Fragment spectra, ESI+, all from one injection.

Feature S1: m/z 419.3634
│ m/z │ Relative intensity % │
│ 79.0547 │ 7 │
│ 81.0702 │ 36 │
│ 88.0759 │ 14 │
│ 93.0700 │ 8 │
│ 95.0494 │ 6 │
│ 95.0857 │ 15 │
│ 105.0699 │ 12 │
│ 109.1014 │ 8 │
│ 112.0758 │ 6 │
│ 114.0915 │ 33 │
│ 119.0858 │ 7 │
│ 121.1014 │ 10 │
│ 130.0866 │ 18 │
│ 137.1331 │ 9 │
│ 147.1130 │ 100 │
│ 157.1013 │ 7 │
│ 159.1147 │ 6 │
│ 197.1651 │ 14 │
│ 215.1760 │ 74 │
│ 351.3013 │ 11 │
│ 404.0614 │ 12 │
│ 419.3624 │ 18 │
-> Fragments with one fitting formula: 157.1013 C12H13+, 147.1130 C6H15N2O2+, 137.1331 C10H17+, 130.0866 C6H12NO2+, 121.1014 C9H13+, 119.0858 C9H11+, 114.0915 C6H12NO+, 112.0758 C6H10NO+, 109.1014 C8H13+, 105.0699 C8H9+, 95.0857 C7H11+, 95.0494 C6H7O+, 93.0700 C7H9+, 88.0759 C4H10NO+, 81.0702 C6H9+, 79.0547 C6H7+. RT 9.7 min.

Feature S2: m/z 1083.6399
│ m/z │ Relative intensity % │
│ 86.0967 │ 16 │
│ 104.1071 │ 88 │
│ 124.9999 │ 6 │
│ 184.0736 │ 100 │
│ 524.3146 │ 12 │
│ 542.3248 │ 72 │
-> The ion at 542.3248 would be the monomer if this is a proton-bound dimer. Fragments with one fitting formula: 104.1071 C5H14NO+, 86.0967 C5H12N+. Possible markers: 104.1071 (choline). RT 9.8 min.

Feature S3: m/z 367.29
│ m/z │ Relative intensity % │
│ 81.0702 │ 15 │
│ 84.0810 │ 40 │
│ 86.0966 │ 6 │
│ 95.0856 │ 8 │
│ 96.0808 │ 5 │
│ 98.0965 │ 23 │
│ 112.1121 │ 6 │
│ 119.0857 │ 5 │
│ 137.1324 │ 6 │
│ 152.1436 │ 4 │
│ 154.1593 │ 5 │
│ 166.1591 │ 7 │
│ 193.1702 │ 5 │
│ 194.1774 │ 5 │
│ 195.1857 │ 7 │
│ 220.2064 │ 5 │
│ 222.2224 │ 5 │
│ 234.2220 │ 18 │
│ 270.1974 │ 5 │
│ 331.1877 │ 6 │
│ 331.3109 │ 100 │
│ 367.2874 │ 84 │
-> Fragments with one fitting formula: 166.1591 C11H20N+, 154.1593 C10H20N+, 137.1324 C10H17+, 119.0857 C9H11+, 112.1121 C7H14N+, 98.0965 C6H12N+, 96.0808 C6H10N+, 95.0856 C7H11+, 86.0966 C5H12N+, 84.0810 C5H10N+, 81.0702 C6H9+. Possible markers: 84.0810 (lysine or pipecolate immonium). RT 9.8 min.

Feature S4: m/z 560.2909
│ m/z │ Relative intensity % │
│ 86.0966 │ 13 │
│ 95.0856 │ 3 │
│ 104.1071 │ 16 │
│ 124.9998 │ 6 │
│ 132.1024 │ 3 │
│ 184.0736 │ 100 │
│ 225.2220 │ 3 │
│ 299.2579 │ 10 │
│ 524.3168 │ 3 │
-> Fragments with one fitting formula: 104.1071 C5H14NO+, 86.0966 C5H12N+. Possible markers: 104.1071 (choline). RT 10.1 min.

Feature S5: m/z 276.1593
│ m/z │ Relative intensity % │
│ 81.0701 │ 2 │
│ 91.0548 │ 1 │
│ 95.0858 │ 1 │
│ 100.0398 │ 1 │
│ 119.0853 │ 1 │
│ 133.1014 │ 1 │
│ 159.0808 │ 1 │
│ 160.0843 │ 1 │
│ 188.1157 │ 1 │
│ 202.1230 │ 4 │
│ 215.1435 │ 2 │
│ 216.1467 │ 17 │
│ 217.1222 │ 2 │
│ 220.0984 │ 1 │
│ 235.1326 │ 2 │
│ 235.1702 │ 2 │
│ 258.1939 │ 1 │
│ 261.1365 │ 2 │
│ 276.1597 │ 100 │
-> Fragments with one fitting formula: 119.0853 C9H11+, 100.0398 C4H6NO2+, 95.0858 C7H11+, 91.0548 C7H7+, 81.0701 C6H9+. RT 10.1 min.

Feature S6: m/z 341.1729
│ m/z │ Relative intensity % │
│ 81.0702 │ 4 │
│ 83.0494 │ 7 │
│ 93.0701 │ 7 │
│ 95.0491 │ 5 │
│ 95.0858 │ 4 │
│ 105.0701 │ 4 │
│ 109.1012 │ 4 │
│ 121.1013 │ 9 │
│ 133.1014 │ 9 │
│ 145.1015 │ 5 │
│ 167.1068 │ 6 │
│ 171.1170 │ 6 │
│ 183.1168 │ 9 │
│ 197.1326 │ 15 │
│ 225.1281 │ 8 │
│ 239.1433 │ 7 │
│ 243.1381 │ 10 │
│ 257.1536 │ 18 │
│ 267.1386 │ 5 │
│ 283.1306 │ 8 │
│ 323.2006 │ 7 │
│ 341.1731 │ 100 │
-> Fragments with one fitting formula: 171.1170 C13H15+, 121.1013 C9H13+, 109.1012 C8H13+, 105.0701 C8H9+, 95.0858 C7H11+, 95.0491 C6H7O+, 93.0701 C7H9+, 83.0494 C5H7O+, 81.0702 C6H9+. RT 10.2 min.

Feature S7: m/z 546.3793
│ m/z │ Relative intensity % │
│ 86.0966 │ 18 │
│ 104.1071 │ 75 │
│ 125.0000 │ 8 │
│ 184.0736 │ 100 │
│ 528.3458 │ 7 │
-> Fragments with one fitting formula: 104.1071 C5H14NO+, 86.0966 C5H12N+. Possible markers: 104.1071 (choline). RT 10.2 min.

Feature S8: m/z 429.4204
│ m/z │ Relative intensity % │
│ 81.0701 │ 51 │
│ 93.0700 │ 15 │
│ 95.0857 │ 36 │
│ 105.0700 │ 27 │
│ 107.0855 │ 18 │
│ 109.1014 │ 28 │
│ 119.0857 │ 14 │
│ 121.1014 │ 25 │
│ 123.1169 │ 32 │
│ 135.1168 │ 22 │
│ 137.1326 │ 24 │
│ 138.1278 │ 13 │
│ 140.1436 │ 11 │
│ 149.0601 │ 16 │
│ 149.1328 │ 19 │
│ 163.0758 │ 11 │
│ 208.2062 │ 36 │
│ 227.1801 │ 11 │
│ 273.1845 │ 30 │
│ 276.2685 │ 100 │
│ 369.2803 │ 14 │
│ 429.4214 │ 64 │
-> Fragments with one fitting formula: 149.1328 C11H17+, 140.1436 C9H18N+, 138.1278 C9H16N+, 137.1326 C10H17+, 135.1168 C10H15+, 123.1169 C9H15+, 121.1014 C9H13+, 119.0857 C9H11+, 109.1014 C8H13+, 107.0855 C8H11+, 105.0700 C8H9+, 95.0857 C7H11+, 93.0700 C7H9+, 81.0701 C6H9+. RT 10.2 min.

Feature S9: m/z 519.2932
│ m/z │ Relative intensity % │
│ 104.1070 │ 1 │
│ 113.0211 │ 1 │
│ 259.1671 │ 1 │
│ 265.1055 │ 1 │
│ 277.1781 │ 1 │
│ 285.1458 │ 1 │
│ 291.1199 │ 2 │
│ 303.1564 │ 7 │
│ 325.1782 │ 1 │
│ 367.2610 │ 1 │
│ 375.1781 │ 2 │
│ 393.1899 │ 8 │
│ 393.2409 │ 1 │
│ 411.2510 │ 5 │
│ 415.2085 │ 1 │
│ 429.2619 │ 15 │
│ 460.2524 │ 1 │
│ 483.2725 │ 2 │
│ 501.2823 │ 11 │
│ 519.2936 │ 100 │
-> Fragments with one fitting formula: 104.1070 C5H14NO+. RT 10.3 min.

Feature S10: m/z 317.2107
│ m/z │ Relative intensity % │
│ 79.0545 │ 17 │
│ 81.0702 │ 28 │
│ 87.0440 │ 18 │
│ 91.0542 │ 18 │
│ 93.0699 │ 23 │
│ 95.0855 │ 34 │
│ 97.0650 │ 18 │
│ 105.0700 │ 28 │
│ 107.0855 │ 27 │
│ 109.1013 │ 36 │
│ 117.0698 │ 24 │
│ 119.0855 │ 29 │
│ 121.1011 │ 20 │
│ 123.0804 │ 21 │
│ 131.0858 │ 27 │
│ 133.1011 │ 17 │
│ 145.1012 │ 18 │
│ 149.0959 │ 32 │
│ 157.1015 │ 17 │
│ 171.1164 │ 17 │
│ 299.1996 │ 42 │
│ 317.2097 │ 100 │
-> Fragments with one fitting formula: 171.1164 C13H15+, 157.1015 C12H13+, 149.0959 C10H13O+, 131.0858 C10H11+, 123.0804 C8H11O+, 121.1011 C9H13+, 119.0855 C9H11+, 117.0698 C9H9+, 109.1013 C8H13+, 107.0855 C8H11+, 105.0700 C8H9+, 97.0650 C6H9O+, 95.0855 C7H11+, 93.0699 C7H9+, 91.0542 C7H7+, 87.0440 C4H7O2+, 81.0702 C6H9+, 79.0545 C6H7+. Possible markers: 91.0542 (benzyl or tropylium). RT 10.5 min.

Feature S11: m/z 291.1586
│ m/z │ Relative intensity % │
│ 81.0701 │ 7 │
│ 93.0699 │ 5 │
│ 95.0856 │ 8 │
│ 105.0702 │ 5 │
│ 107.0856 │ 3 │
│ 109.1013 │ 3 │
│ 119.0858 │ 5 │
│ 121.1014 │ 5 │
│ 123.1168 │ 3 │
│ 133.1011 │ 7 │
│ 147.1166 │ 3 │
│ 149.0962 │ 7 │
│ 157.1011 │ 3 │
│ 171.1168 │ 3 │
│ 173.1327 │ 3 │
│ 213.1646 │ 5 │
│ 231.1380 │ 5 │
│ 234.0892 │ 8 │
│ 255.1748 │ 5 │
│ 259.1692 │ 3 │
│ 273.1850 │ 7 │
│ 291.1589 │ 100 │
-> Fragments with one fitting formula: 173.1327 C13H17+, 171.1168 C13H15+, 157.1011 C12H13+, 149.0962 C10H13O+, 147.1166 C11H15+, 123.1168 C9H15+, 121.1014 C9H13+, 119.0858 C9H11+, 109.1013 C8H13+, 107.0856 C8H11+, 105.0702 C8H9+, 95.0856 C7H11+, 93.0699 C7H9+, 81.0701 C6H9+. RT 10.5 min.

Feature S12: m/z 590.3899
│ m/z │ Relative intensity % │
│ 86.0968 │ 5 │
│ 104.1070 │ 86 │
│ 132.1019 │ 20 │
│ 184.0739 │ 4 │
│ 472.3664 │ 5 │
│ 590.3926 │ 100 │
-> Fragments with one fitting formula: 132.1019 C6H14NO2+, 104.1070 C5H14NO+, 86.0968 C5H12N+. Possible markers: 104.1070 (choline). RT 10.6 min.

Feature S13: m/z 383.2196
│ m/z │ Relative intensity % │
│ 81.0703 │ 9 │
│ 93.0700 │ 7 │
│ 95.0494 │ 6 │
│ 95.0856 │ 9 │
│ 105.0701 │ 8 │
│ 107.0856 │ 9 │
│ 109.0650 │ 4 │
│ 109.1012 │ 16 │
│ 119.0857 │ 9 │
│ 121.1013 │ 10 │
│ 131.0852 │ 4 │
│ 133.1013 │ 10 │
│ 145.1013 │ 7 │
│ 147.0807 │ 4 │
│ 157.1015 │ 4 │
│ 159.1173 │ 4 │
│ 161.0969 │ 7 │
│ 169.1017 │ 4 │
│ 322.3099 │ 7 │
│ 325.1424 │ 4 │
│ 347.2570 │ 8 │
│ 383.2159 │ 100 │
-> Fragments with one fitting formula: 169.1017 C13H13+, 159.1173 C12H15+, 157.1015 C12H13+, 131.0852 C10H11+, 121.1013 C9H13+, 119.0857 C9H11+, 109.1012 C8H13+, 109.0650 C7H9O+, 107.0856 C8H11+, 105.0701 C8H9+, 95.0856 C7H11+, 95.0494 C6H7O+, 93.0700 C7H9+, 81.0703 C6H9+. RT 10.6 min.

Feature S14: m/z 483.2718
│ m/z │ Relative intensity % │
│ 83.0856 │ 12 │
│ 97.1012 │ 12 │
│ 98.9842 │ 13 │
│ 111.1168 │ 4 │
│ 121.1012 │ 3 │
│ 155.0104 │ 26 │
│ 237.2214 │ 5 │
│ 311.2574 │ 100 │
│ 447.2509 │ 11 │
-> Fragments with one fitting formula: 97.1012 C7H13+, 83.0856 C6H11+. RT 10.6 min.

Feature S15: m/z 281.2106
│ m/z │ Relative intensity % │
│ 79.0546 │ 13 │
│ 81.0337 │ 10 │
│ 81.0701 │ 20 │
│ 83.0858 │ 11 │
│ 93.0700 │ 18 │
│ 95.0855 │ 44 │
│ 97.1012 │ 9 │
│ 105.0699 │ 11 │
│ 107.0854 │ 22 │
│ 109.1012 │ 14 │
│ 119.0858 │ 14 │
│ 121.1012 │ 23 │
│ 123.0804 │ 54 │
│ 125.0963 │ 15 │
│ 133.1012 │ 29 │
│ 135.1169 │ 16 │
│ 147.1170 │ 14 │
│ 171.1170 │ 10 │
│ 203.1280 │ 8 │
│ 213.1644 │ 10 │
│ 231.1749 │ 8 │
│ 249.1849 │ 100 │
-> Fragments with one fitting formula: 147.1170 C11H15+, 135.1169 C10H15+, 125.0963 C8H13O+, 123.0804 C8H11O+, 121.1012 C9H13+, 119.0858 C9H11+, 109.1012 C8H13+, 107.0854 C8H11+, 105.0699 C8H9+, 97.1012 C7H13+, 95.0855 C7H11+, 93.0700 C7H9+, 83.0858 C6H11+, 81.0701 C6H9+, 81.0337 C5H5O+, 79.0546 C6H7+. RT 10.6 min.

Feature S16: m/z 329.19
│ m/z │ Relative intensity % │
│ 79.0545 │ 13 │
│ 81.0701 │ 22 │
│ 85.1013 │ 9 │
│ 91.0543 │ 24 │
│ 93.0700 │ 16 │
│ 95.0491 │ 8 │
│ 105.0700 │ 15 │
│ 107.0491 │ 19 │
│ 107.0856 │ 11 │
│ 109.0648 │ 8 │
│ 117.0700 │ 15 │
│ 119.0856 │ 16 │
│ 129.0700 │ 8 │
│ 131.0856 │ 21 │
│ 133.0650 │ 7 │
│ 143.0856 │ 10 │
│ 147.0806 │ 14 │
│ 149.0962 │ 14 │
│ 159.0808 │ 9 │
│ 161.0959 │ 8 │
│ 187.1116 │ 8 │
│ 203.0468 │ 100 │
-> Fragments with one fitting formula: 149.0962 C10H13O+, 143.0856 C11H11+, 131.0856 C10H11+, 129.0700 C10H9+, 119.0856 C9H11+, 117.0700 C9H9+, 109.0648 C7H9O+, 107.0856 C8H11+, 107.0491 C7H7O+, 105.0700 C8H9+, 95.0491 C6H7O+, 93.0700 C7H9+, 91.0543 C7H7+, 85.1013 C6H13+, 81.0701 C6H9+, 79.0545 C6H7+. Possible markers: 91.0543 (benzyl or tropylium). RT 10.8 min.

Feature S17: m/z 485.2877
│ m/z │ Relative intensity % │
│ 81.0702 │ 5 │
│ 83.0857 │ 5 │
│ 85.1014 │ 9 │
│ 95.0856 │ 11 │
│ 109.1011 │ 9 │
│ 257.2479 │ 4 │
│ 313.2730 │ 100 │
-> Fragments with one fitting formula: 109.1011 C8H13+, 95.0856 C7H11+, 85.1014 C6H13+, 83.0857 C6H11+, 81.0702 C6H9+. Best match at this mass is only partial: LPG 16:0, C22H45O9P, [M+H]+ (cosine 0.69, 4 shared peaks). RT 10.8 min.

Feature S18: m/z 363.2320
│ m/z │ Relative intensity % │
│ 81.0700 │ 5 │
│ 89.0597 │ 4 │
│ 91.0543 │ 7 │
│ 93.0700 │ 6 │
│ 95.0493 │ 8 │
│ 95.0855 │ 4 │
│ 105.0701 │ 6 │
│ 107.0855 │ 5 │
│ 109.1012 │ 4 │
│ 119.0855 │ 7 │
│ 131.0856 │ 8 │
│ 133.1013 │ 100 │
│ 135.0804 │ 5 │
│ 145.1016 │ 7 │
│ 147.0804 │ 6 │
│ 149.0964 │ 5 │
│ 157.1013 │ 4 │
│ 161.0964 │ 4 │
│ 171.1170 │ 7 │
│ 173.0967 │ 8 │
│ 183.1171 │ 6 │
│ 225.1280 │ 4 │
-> Fragments with one fitting formula: 171.1170 C13H15+, 131.0856 C10H11+, 119.0855 C9H11+, 107.0855 C8H11+, 105.0701 C8H9+, 95.0493 C6H7O+, 93.0700 C7H9+, 91.0543 C7H7+. RT 10.9 min.

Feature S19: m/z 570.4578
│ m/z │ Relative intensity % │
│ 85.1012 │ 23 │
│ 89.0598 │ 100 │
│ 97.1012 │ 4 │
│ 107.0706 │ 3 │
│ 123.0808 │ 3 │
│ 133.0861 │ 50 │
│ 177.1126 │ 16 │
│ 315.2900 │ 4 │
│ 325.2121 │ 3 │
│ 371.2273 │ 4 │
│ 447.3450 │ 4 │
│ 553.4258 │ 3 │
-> Fragments with one fitting formula: 89.0598 C4H9O2+, 85.1012 C6H13+. Possible markers: 89.0598 (polyethylene glycol unit). RT 11.1 min.

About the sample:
Source given for the study: environmental samples
Instrument: Q Exactive
Material: seawater dissolved organic matter
Method: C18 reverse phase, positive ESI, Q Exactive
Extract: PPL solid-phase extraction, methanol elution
Latitude and longitude as deposited: 34.85 N, 121.44 W
Dataset: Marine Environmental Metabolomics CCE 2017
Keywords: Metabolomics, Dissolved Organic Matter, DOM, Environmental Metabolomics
